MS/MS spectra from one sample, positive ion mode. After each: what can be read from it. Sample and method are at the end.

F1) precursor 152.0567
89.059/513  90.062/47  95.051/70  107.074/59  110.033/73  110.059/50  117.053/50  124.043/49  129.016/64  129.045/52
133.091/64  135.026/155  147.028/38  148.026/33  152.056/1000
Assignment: The ion is C5H6N5O+. A better scan would help confirm this. Retention time: 0.5 min.

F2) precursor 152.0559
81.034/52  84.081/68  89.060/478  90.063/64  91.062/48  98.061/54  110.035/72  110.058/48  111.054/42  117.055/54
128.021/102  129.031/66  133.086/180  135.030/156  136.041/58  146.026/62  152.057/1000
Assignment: The ion is C5H6N5O+. Retention time: 0.6 min.

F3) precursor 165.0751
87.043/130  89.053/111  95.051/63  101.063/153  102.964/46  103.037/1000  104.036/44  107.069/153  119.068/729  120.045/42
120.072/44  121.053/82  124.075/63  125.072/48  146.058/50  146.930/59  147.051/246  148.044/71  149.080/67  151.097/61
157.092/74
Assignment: Tentative composition C6H13O5+. A better scan would help confirm this. Much of the strong signal is not assigned to this ion. Retention time: 0.6 min.

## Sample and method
Species: Homo sapiens
Instrument: maXis impact HD
Preparation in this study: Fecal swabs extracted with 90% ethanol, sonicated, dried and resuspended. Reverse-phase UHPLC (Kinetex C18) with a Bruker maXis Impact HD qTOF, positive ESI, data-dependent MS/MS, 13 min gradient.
Material: stool (fecal swab)
Method: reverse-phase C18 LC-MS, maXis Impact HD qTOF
Extract: 90% ethanol-water
Dataset: American Gut Phase 1 - Metabolomics
Keywords: human, stool, fecal, metabolome
Repository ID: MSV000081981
